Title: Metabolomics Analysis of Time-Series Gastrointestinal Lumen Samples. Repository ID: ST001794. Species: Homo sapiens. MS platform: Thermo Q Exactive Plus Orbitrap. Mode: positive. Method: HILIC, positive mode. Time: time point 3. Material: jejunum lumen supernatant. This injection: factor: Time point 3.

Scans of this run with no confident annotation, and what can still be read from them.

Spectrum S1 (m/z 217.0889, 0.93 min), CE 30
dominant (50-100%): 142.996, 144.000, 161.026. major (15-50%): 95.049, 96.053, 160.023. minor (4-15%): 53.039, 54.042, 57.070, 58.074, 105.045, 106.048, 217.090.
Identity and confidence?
Likely magnesium adduct ion: MgC4H16N3O4Na+. Estimated probability 0.55.

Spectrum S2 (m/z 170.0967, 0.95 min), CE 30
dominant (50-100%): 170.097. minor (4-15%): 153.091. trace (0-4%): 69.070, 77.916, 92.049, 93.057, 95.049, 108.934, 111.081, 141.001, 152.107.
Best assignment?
The ion is C12H12N+.

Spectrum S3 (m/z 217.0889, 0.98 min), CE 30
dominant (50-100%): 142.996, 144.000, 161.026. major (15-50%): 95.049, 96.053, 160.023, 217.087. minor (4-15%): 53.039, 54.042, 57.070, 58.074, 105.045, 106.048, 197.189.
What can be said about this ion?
Likely magnesium adduct ion: MgC4H16N3O4Na+. Estimated probability 0.55.

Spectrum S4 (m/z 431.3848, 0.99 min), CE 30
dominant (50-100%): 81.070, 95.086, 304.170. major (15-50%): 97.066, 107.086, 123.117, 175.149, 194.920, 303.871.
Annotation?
Best ion formula, uncertain: C24H51N2O4+. A better scan would help confirm this. Estimated probability 0.78.
Peaks:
- 175.149 = C13H19+
- 123.117 = C9H15+
- 107.086 = C8H11+
- 97.066 = C6H9O+
- 95.086 = C7H11+
- 81.070 = C6H9+

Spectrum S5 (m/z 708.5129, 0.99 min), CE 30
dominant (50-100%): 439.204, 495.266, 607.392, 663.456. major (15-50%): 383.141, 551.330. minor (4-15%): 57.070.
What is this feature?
Losses from the precursor: C2H7N to 663.456. Fragments with one fitting formula: 57.070 C4H9+. Formula candidates: C44H71NO4P+, score 0.26.

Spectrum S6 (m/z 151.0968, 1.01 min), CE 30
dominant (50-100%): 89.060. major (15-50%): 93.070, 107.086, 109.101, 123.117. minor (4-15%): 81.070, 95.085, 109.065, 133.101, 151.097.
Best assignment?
[M+H]+ of C6H14O4, probably Triethylene glycol, OCCOCCOCCO.

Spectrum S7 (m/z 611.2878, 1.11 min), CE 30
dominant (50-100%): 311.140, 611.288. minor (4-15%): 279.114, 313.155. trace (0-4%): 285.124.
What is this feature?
Ion C35H39N4O6+, likely [M+H]+ of C35H38N4O6; structure open. Likely class: Tetrapyrroles and derivatives. Estimated probability 0.92.
Structure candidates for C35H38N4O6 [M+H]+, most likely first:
- 0.30 C=CC1=C(C)C(C=c2[nH]c(=Cc3[nH]c(C=C4NC(=O)C(C)=C4C=C)c(C)c3CCC(=O)OC)c(CCC(=O)OC)c2C)=NC1=O
- 0.05 C=CC1=C(C)C(=O)NC1=Cc1[nH]c(C=c2[nH]c(=CC3=NC(=O)C(C)=C3C=C)c(C)c2CCC(=O)OC)c(CCC(=O)OC)c1C
- 0.05 C=CC1=C(C)C(C=C2NC(=O)C(CCC(=O)OC)=C2C)=NC1=Cc1[nH]c(C=C2NC(=O)C(CCC(=O)OC)=C2C)c(C=C)c1C
- 0.60 something else
Peaks:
- 611.288 = C35H39N4O6+ precursor
- 313.155 = C18H21N2O3+
- 311.140 = C18H19N2O3+
- 285.124 = C16H17N2O3+
- 279.114 = C17H15N2O2+

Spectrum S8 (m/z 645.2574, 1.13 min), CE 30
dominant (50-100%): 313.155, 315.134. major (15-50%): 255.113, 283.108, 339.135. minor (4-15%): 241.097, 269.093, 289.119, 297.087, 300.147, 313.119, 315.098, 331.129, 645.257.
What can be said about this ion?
Formula candidates: C34H37N4O9+, score 0.50.
